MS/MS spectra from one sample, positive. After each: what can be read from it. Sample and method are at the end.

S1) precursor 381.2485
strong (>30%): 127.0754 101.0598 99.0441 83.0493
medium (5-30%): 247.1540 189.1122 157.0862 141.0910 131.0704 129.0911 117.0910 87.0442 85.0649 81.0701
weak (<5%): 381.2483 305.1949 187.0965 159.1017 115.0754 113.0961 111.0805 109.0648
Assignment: Small ions: 157.0862 C8H13O3+, 141.0910 C8H13O2+, 131.0704 C6H11O3+, 129.0911 C7H13O2+, 127.0754 C7H11O2+, 101.0598 C5H9O2+, 99.0441 C5H7O2+, 87.0442 C4H7O2+, 85.0649 C5H9O+, 83.0493 C5H7O+, 81.0701 C6H9+. RT 364 s.

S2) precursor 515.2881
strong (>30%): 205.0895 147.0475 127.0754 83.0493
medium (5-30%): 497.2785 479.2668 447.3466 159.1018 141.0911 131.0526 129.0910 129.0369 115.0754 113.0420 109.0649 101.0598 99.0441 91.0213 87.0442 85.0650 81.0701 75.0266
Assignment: Small ions: 159.1018 C8H15O3+, 141.0911 C8H13O2+, 129.0910 C7H13O2+, 127.0754 C7H11O2+, 115.0754 C6H11O2+, 109.0649 C7H9O+, 101.0598 C5H9O2+, 99.0441 C5H7O2+, 87.0442 C4H7O2+, 85.0650 C5H9O+, 83.0493 C5H7O+, 81.0701 C6H9+. RT 366 s.

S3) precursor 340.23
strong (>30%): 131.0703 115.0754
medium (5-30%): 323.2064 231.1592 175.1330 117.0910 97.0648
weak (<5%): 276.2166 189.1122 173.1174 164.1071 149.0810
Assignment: Small ions: 131.0703 C6H11O3+, 115.0754 C6H11O2+, 97.0648 C6H9O+. RT 367 s.

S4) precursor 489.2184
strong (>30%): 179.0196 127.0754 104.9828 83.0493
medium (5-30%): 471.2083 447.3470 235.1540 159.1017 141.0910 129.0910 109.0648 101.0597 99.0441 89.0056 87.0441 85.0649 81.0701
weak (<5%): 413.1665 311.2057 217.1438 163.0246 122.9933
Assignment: Small ions: 159.1017 C8H15O3+, 127.0754 C7H11O2+, 109.0648 C7H9O+, 101.0597 C5H9O2+, 99.0441 C5H7O2+, 87.0441 C4H7O2+, 85.0649 C5H9O+, 83.0493 C5H7O+, 81.0701 C6H9+. RT 374 s.

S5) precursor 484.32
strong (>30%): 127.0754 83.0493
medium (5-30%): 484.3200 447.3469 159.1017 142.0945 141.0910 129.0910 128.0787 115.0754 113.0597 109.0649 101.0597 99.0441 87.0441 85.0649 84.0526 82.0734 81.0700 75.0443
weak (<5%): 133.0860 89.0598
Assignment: Small ions: 159.1017 C8H15O3+, 127.0754 C7H11O2+, 115.0754 C6H11O2+, 113.0597 C6H9O2+, 109.0649 C7H9O+, 101.0597 C5H9O2+, 99.0441 C5H7O2+, 87.0441 C4H7O2+, 85.0649 C5H9O+, 83.0493 C5H7O+, 81.0700 C6H9+, 75.0443 C3H7O2+. RT 375 s.

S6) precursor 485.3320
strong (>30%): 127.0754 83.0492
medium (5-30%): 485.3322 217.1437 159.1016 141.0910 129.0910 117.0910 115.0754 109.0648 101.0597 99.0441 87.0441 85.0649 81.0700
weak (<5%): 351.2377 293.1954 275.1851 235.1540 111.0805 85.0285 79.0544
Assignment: Small ions: 159.1016 C8H15O3+, 127.0754 C7H11O2+, 115.0754 C6H11O2+, 109.0648 C7H9O+, 101.0597 C5H9O2+, 99.0441 C5H7O2+, 87.0441 C4H7O2+, 85.0649 C5H9O+, 83.0492 C5H7O+, 81.0700 C6H9+. RT 376 s.

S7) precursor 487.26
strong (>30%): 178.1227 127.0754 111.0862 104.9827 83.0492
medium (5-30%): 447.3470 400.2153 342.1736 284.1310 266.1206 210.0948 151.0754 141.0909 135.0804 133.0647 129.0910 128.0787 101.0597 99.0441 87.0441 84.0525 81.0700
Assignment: Small ions: 101.0597 C5H9O2+, 99.0441 C5H7O2+, 87.0441 C4H7O2+, 83.0492 C5H7O+, 81.0700 C6H9+. RT 376 s.

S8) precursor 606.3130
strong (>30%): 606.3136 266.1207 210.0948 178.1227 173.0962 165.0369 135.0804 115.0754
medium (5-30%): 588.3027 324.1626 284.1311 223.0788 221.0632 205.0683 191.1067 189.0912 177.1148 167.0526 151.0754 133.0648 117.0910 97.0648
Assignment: Small ions: 97.0648 C6H9O+. RT 376 s.

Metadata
Source given for the study: environmental samples
MS platform: Q Exactive
Preparation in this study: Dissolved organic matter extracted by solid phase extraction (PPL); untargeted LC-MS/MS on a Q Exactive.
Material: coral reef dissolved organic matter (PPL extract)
Extract: solid phase extraction PPL
Setting: coral reef incubation experiment
Data set: Coral reef DOM - REACTOME Hawaii 2017
